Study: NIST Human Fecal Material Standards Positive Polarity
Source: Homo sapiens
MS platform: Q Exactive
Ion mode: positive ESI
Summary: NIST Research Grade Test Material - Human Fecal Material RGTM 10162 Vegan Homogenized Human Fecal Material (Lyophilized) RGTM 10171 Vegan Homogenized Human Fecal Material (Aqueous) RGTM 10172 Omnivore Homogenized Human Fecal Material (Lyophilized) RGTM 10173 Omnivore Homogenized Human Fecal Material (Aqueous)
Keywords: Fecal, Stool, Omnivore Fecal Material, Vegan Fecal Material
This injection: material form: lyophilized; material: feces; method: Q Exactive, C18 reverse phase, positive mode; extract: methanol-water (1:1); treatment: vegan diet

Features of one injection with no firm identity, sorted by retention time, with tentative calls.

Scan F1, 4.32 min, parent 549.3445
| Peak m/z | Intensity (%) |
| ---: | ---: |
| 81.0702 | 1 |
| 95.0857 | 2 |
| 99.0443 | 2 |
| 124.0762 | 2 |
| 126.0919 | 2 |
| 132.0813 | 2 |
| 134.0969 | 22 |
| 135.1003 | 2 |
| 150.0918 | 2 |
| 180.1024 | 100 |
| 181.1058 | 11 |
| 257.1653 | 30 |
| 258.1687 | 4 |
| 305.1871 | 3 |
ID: Ranked ion formulas (unconfirmed): C32H45N4O4+, score 0.23. Fragments with one fitting formula: 134.0969 C9H12N+.

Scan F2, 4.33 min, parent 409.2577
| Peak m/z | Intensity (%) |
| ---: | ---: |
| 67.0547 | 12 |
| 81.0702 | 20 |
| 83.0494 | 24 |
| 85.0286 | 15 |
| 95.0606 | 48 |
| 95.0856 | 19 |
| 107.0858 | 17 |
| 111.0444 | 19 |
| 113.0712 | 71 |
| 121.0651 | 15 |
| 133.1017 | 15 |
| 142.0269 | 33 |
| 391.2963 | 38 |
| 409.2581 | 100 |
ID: Ion formula probably C23H37O6+. This spectrum alone may not be enough to confirm it.
Annotated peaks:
  67.0547: C5H7+
  81.0702: C6H9+
  83.0494: C5H7O+
  85.0286: C4H5O2+
  95.0856: C7H11+
  107.0858: C8H11+
  111.0444: C6H7O2+
  121.0651: C8H9O+
  133.1017: C10H13+
  142.0269: C6H6O4+•
  409.2581: C23H37O6+ (precursor)

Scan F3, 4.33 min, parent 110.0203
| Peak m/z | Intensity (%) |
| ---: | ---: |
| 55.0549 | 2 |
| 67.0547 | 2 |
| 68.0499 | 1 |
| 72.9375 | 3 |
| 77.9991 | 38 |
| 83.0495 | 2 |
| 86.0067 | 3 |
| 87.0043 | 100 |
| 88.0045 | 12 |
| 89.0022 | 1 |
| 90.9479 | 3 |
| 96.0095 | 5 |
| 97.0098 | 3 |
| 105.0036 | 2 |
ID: Likely magnesium adduct ion: MgC2H4N3O+. A better scan would help confirm this.

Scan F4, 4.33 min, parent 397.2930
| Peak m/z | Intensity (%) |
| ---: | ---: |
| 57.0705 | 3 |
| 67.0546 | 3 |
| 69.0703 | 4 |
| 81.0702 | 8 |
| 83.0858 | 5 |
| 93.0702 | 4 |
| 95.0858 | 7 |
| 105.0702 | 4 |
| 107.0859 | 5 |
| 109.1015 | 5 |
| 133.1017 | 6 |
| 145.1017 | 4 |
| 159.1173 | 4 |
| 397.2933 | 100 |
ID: Ion C21H42NaO5+, likely [M+Na]+ of C21H42O5; structure open. Another ion of the same compound would help confirm this.
Annotated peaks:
  57.0705: C4H9+
  67.0546: C5H7+
  69.0703: C5H9+
  81.0702: C6H9+
  83.0858: C6H11+
  93.0702: C7H9+
  95.0858: C7H11+
  105.0702: C8H9+
  107.0859: C8H11+
  109.1015: C8H13+
  133.1017: C10H13+
  145.1017: C11H13+
  159.1173: C12H15+
  397.2933: C21H42NaO5+ (precursor)

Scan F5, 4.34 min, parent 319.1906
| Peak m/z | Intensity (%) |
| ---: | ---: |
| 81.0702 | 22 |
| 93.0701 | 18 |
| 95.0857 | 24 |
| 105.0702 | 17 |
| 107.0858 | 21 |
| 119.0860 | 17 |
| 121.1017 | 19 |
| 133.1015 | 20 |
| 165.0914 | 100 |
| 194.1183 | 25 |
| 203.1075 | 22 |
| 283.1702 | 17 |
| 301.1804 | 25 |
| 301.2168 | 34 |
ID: Ion C19H27O4+, likely [M+H]+ of C19H26O4; structure open.
Ranked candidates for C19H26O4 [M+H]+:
  Cc1c(C)c2c(c(C)c1O)C=CC(C)(CCCC(C)C(=O)O)O2 (in silico), p=12%
  other, p=88%
Annotated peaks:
  81.0702: C6H9+
  93.0701: C7H9+
  95.0857: C7H11+
  105.0702: C8H9+
  107.0858: C8H11+
  119.0860: C9H11+
  121.1017: C9H13+
  133.1015: C10H13+
  165.0914: C10H13O2+
  203.1075: C13H15O2+
  283.1702: C19H23O2+ (2 H2O lost)
  301.1804: C19H25O3+ (H2O lost)

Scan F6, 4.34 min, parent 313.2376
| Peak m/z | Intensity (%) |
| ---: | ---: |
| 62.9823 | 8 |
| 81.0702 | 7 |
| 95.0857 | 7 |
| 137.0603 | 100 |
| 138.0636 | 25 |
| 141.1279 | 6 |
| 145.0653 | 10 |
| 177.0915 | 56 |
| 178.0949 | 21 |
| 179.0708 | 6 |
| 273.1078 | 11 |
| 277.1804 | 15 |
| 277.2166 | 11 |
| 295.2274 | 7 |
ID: Ion C18H33O4+, likely [M+H]+ of C18H32O4; structure open. Much of the strong signal is not assigned to this ion.

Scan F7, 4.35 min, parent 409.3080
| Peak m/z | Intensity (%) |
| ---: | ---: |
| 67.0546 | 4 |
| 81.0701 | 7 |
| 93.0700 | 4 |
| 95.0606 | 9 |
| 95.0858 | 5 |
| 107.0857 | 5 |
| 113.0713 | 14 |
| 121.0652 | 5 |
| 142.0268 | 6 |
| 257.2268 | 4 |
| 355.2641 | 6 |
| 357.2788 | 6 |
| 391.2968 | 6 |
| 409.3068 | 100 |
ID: Ranked ion formulas (unconfirmed): C23H41N2O4+, score 0.74. If right, neutral C23H40N2O4, [M+H]+. If C23H41N2O4+: main product ions: 391.2968 C23H39N2O3+, 257.2268 C19H29+, 121.0652 C8H9O+, 113.0713 C5H9N2O+, 107.0857 C8H11+, 95.0858 C7H11+, 95.0606 C5H7N2+, 93.0700 C7H9+, 81.0701 C6H9+, 67.0546 C5H7+. Precursor loses H2O to 391.2968.

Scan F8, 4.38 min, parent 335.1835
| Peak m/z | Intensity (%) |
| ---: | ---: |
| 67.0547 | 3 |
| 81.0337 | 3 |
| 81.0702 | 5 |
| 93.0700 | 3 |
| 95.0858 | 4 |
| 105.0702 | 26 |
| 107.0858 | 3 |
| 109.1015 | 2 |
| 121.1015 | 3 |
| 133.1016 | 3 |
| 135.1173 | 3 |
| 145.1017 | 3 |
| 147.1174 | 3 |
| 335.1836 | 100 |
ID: Ion C17H28NaO5+, likely [M+Na]+ of C17H28O5; structure open.
Annotated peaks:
  67.0547: C5H7+
  81.0337: C5H5O+
  81.0702: C6H9+
  93.0700: C7H9+
  95.0858: C7H11+
  105.0702: C8H9+
  107.0858: C8H11+
  109.1015: C8H13+
  121.1015: C9H13+
  133.1016: C10H13+
  135.1173: C10H15+
  145.1017: C11H13+
  147.1174: C11H15+
  335.1836: C17H28NaO5+ (precursor)

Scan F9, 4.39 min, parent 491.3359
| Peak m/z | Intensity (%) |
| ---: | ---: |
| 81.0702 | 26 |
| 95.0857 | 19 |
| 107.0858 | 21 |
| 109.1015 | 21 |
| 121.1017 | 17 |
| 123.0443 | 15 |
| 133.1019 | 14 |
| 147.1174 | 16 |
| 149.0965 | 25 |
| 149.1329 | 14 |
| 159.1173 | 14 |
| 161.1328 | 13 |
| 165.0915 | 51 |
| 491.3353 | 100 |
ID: Ion formula probably C29H47O6+. Another ion of the same compound would help confirm this.
Annotated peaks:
  81.0702: C6H9+
  95.0857: C7H11+
  107.0858: C8H11+
  109.1015: C8H13+
  121.1017: C9H13+
  123.0443: C7H7O2+
  133.1019: C10H13+
  147.1174: C11H15+
  149.0965: C10H13O+
  149.1329: C11H17+
  159.1173: C12H15+
  161.1328: C12H17+
  165.0915: C10H13O2+
  491.3353: C29H47O6+ (precursor)

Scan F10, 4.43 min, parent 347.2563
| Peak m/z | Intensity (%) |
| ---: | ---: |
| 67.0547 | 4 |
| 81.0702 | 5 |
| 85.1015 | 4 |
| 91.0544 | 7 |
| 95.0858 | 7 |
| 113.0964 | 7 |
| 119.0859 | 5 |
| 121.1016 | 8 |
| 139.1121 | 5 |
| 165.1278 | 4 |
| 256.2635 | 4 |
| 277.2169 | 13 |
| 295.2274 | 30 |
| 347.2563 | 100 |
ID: Ion formula probably C20H36NaO3+.
Annotated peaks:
  67.0547: C5H7+
  81.0702: C6H9+
  85.1015: C6H13+
  91.0544: C7H7+
  95.0858: C7H11+
  113.0964: C7H13O+
  119.0859: C9H11+
  121.1016: C9H13+
  139.1121: C9H15O+
  165.1278: C11H17O+
  277.2169: C18H29O2+ (C2H7NaO lost)
  295.2274: C18H31O3+ (C2H5Na lost)
  347.2563: C20H36NaO3+ (precursor)

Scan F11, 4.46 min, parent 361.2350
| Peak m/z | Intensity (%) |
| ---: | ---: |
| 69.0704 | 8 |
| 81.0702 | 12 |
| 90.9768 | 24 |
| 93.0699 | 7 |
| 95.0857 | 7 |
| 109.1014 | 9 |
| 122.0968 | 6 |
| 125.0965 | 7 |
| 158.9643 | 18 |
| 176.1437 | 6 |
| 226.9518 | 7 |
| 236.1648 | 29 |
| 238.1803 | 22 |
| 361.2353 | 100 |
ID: Fragments with one fitting formula: 125.0965 C8H13O+, 122.0968 C8H12N+, 109.1014 C8H13+, 95.0857 C7H11+, 93.0699 C7H9+, 81.0702 C6H9+, 69.0704 C5H9+.

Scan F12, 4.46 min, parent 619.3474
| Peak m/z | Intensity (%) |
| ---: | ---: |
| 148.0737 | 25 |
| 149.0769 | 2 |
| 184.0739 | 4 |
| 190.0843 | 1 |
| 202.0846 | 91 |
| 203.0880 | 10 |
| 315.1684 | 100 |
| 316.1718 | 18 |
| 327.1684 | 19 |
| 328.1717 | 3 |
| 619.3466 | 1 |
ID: Likely Stercobilinogen, CCC1C(=O)NC(Cc2[nH]c(Cc3[nH]c(CC4NC(=O)C(C)C4CC)c(C)c3CCC(=O)O)c(CCC(=O)O)c2C)C1C (C33H48N4O6, [M+Na]+).
Ranked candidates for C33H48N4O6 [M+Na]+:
  Stercobilinogen, CCC1C(=O)NC(Cc2[nH]c(Cc3[nH]c(CC4NC(=O)C(C)C4CC)c(C)c3CCC(=O)O)c(CCC(=O)O)c2C)C1C, p=77%
  other, p=23%
Annotated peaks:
  148.0737: C7H11NNaO+
  202.0846: C10H13NNaO2+
  619.3466: C33H48N4NaO6+ (precursor)

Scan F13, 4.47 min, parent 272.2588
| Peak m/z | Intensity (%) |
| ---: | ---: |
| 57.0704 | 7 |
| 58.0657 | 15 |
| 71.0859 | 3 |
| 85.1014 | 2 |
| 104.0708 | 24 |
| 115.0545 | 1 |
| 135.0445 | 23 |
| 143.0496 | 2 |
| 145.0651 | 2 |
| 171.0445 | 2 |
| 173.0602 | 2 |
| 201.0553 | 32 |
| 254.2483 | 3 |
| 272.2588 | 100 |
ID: Ion C16H34NO2+, likely [M+H]+ of C16H33NO2; structure open.

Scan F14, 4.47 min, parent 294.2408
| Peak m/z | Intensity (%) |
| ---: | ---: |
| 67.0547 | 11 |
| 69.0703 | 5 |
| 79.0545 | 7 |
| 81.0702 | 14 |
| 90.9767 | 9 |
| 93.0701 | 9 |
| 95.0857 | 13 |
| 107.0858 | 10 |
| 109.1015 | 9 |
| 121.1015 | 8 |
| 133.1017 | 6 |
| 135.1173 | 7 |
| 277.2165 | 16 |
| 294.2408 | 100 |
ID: Ion C16H33NNaO2+, likely [M+Na]+ of C16H33NO2; structure open. Another ion of the same compound would help confirm this.
Annotated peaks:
  67.0547: C5H7+
  69.0703: C5H9+
  79.0545: C6H7+
  81.0702: C6H9+
  93.0701: C7H9+
  95.0857: C7H11+
  107.0858: C8H11+
  109.1015: C8H13+
  121.1015: C9H13+
  133.1017: C10H13+
  135.1173: C10H15+
  294.2408: C16H33NNaO2+ (precursor)

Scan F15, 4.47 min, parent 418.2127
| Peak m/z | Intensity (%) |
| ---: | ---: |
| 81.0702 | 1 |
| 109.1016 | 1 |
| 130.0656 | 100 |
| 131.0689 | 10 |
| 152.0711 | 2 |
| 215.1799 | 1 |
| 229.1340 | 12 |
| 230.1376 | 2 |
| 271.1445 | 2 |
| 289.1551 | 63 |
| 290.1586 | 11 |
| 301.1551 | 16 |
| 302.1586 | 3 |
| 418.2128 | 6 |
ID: Ion C25H28N3O3+, likely [M+H]+ of C25H27N3O3; structure open.
Annotated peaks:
  130.0656: C9H8N+
  229.1340: C14H17N2O+
  289.1551: C16H21N2O3+
  301.1551: C17H21N2O3+
  418.2128: C25H28N3O3+ (precursor)

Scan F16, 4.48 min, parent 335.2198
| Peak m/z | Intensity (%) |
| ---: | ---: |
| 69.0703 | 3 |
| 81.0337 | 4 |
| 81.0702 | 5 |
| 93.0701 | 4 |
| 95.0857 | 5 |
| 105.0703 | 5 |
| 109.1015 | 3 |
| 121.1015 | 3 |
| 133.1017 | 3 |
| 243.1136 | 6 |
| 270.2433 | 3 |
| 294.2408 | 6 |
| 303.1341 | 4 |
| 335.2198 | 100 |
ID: Ion C18H32NaO4+, likely [M+Na]+ of C18H32O4; structure open. A better scan would help confirm this.
Annotated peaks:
  69.0703: C5H9+
  81.0337: C5H5O+
  81.0702: C6H9+
  93.0701: C7H9+
  95.0857: C7H11+
  105.0703: C8H9+
  109.1015: C8H13+
  121.1015: C9H13+
  133.1017: C10H13+
  335.2198: C18H32NaO4+ (precursor)

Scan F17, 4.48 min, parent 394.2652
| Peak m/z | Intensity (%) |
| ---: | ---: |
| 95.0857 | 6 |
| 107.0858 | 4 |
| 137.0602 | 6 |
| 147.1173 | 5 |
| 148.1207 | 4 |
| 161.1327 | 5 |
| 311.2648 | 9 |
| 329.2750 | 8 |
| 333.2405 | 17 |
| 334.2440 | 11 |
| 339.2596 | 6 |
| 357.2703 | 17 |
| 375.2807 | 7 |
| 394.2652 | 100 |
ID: Ion formula probably C21H38NaO5+. The selected precursor is its M+1 isotope peak.

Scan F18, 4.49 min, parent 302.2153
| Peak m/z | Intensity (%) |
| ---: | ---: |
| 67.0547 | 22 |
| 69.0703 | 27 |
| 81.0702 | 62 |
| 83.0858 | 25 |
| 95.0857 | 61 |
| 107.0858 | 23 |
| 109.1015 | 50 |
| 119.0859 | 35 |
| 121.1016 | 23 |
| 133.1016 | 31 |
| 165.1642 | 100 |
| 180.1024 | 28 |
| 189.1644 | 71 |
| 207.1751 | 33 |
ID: The ion is C16H32NO2S+. A better scan would help confirm this.
Annotated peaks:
  67.0547: C5H7+
  69.0703: C5H9+
  81.0702: C6H9+
  83.0858: C6H11+
  95.0857: C7H11+
  107.0858: C8H11+
  109.1015: C8H13+
  119.0859: C9H11+
  121.1016: C9H13+
  133.1016: C10H13+
  165.1642: C12H21+
  189.1644: C14H21+
  207.1751: C14H23O+ (C2H9NOS lost)

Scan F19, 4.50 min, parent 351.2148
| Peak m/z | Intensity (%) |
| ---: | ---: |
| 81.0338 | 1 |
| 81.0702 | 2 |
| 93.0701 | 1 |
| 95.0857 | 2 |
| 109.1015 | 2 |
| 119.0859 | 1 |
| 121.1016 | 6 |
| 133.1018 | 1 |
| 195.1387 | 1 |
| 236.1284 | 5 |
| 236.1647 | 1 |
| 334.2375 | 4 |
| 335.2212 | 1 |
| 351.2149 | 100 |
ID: Ion C18H32NaO5+, likely [M+Na]+ of C18H32O5; structure open.
Annotated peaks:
  81.0338: C5H5O+
  81.0702: C6H9+
  93.0701: C7H9+
  95.0857: C7H11+
  109.1015: C8H13+
  119.0859: C9H11+
  121.1016: C9H13+
  133.1018: C10H13+
  195.1387: C12H19O2+
  351.2149: C18H32NaO5+ (precursor)

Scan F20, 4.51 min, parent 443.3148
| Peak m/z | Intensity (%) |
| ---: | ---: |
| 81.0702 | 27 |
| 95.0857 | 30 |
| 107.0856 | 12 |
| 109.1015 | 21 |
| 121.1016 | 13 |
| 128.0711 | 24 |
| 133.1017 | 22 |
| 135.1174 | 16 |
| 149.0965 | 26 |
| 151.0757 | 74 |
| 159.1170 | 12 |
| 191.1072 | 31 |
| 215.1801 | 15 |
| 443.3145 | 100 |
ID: Ion C28H43O4+, likely [M+H]+ of C28H42O4; structure open. Likely class: Prenol lipids.
Annotated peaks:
  81.0702: C6H9+
  95.0857: C7H11+
  107.0856: C8H11+
  109.1015: C8H13+
  121.1016: C9H13+
  133.1017: C10H13+
  135.1174: C10H15+
  149.0965: C10H13O+
  151.0757: C9H11O2+
  159.1170: C12H15+
  191.1072: C12H15O2+
  215.1801: C16H23+
  443.3145: C28H43O4+ (precursor)

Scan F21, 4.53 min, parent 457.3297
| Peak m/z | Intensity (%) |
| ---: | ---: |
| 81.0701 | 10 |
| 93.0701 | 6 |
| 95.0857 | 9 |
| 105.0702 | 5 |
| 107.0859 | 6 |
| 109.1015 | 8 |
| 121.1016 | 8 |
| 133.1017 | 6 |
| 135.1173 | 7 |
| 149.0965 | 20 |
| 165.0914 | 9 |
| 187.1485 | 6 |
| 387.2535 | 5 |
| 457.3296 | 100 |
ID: Ion formula probably C27H46NaO4+. Another ion of the same compound would help confirm this.
Annotated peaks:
  81.0701: C6H9+
  93.0701: C7H9+
  95.0857: C7H11+
  105.0702: C8H9+
  107.0859: C8H11+
  109.1015: C8H13+
  121.1016: C9H13+
  133.1017: C10H13+
  135.1173: C10H15+
  149.0965: C10H13O+
  165.0914: C10H13O2+
  187.1485: C14H19+
  457.3296: C27H46NaO4+ (precursor)

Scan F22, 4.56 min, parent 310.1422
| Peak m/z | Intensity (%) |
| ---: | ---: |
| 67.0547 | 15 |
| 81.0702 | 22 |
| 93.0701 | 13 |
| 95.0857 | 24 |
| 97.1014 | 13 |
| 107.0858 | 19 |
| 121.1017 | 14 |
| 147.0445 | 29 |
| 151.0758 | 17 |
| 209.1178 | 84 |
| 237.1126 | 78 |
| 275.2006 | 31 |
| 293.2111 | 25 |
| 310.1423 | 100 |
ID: Likely Piperanine, O=C(C=CCCc1ccc2c(c1)OCO2)N1CCCCC1 (C17H21NO3, [M+Na]+). Likely class: Benzodioxoles. Another ion of the same compound would help confirm this.
Annotated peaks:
  67.0547: C5H7+
  81.0702: C6H9+
  93.0701: C7H9+
  95.0857: C7H11+
  97.1014: C7H13+
  107.0858: C8H11+
  121.1017: C9H13+
  147.0445: C9H7O2+
  151.0758: C9H11O2+ (*CCc1ccc2c(c1)OCO2)
  209.1178: C12H17O3+
  237.1126: C14H16NNaO+•
  310.1423: C17H21NNaO3+ (precursor)

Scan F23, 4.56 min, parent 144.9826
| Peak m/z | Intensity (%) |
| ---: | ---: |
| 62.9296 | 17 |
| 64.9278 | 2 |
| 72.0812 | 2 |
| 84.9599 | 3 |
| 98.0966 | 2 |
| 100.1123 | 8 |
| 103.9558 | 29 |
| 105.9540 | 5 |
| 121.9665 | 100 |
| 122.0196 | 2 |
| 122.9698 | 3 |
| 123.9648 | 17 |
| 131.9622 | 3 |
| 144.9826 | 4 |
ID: Reads as inorganic or metal-containing ion.

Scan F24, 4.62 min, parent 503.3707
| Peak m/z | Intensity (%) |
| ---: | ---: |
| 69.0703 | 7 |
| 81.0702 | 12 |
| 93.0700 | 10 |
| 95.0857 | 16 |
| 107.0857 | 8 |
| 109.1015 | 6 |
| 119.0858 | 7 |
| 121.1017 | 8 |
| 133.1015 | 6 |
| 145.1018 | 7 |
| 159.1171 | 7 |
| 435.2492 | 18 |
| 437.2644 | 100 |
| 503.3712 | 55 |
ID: Fragments with one fitting formula: 159.1171 C12H15+, 145.1018 C11H13+, 133.1015 C10H13+, 121.1017 C9H13+, 119.0858 C9H11+, 109.1015 C8H13+, 107.0857 C8H11+, 95.0857 C7H11+, 93.0700 C7H9+, 81.0702 C6H9+, 69.0703 C5H9+.

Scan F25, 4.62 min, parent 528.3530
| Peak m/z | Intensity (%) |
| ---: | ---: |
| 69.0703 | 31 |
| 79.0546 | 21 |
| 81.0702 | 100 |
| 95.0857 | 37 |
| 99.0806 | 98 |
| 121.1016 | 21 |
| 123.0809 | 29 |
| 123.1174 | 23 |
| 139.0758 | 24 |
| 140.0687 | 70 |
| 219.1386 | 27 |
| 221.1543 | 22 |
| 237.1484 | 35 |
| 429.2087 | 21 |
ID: Fragments with one fitting formula: 123.1174 C9H15+, 123.0809 C8H11O+, 121.1016 C9H13+, 99.0806 C6H11O+, 95.0857 C7H11+, 81.0702 C6H9+, 79.0546 C6H7+, 69.0703 C5H9+.

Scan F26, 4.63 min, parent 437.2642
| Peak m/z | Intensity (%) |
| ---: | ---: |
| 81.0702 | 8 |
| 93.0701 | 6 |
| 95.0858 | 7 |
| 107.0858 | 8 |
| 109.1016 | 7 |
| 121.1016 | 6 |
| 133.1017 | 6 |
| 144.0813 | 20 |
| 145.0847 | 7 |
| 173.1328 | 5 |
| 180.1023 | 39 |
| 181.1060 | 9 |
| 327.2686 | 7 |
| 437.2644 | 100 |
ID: Fragments with one fitting formula: 173.1328 C13H17+, 144.0813 C10H10N+, 133.1017 C10H13+, 121.1016 C9H13+, 109.1016 C8H13+, 107.0858 C8H11+, 95.0858 C7H11+, 93.0701 C7H9+, 81.0702 C6H9+.

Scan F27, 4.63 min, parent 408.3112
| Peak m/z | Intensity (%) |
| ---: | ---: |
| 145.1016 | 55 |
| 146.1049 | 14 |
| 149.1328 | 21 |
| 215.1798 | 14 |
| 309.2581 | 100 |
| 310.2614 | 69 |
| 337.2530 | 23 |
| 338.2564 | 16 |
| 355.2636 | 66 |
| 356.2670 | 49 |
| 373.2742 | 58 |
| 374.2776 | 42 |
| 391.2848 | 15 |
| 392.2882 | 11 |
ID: [M+NH4]+ of C24H38O4; best candidate, uncertain: 12-Ketolithocholic acid, CC(CCC(=O)O)C1CCC2C3CCC4CC(O)CCC4(C)C3CC(=O)C12C. Likely class: Steroids and steroid derivatives.
Ranked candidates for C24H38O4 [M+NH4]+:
  12-Ketolithocholic acid, CC(CCC(=O)O)C1CCC2C3CCC4CC(O)CCC4(C)C3CC(=O)C12C, p=58%
  7beta-Hydroxy-12-oxo-5beta-cholan-24-oic Acid, CC(CCC(=O)O)C1CCC2C3C(O)CC4CCCCC4(C)C3CC(=O)C12C, p=7%
  3a,7k-chenodeoxy-cholic-acid, CC(CCC(=O)O)C1CCC2C3C(=O)CC4CC(O)CCC4(C)C3CCC12C, p=6%
  other, p=29%
Annotated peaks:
  145.1016: C11H13+
  149.1328: C11H17+
  215.1798: C16H23+
  309.2581: C23H33+ (CH9NO4 lost)
  337.2530: C24H33O+ (H9NO3 lost)
  355.2636: C24H35O2+ (2 H2O + NH3 lost)
  373.2742: C24H37O3+ (H2O + NH3 lost)
  391.2848: C24H39O4+ (NH3 lost)

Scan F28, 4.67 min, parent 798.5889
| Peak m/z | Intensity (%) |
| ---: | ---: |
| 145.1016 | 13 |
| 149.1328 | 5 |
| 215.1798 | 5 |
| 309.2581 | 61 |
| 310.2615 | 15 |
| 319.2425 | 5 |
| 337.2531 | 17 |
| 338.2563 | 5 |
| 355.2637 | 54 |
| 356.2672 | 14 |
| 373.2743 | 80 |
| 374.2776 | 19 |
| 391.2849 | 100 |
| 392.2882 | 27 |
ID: [2M+NH4]+ of C24H38O4; a weak lead is 12-Ketolithocholic acid, CC(CCC(=O)O)C1CCC2C3CCC4CC(O)CCC4(C)C3CC(=O)C12C or something close to it. Another ion of the same compound would help confirm this.
Annotated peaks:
  145.1016: C11H13+
  149.1328: C11H17+
  215.1798: C16H23+
  309.2581: C23H33+
  319.2425: C24H31+
  337.2531: C24H33O+
  355.2637: C24H35O2+
  373.2743: C24H37O3+
  391.2849: C24H39O4+

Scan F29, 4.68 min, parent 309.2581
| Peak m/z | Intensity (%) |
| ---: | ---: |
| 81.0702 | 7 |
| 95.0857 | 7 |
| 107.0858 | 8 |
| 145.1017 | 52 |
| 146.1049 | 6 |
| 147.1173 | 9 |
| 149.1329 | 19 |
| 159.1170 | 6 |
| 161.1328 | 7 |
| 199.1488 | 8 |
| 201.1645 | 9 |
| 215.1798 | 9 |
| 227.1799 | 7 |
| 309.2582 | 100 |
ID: Ion formula probably C23H33+. May be an in-source fragment.
Annotated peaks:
  81.0702: C6H9+
  95.0857: C7H11+
  107.0858: C8H11+
  145.1017: C11H13+
  147.1173: C11H15+
  149.1329: C11H17+
  159.1170: C12H15+
  161.1328: C12H17+
  199.1488: C15H19+
  201.1645: C15H21+
  215.1798: C16H23+ (C7H10 lost)
  227.1799: C17H23+ (C6H10 lost)
  309.2582: C23H33+ (precursor)
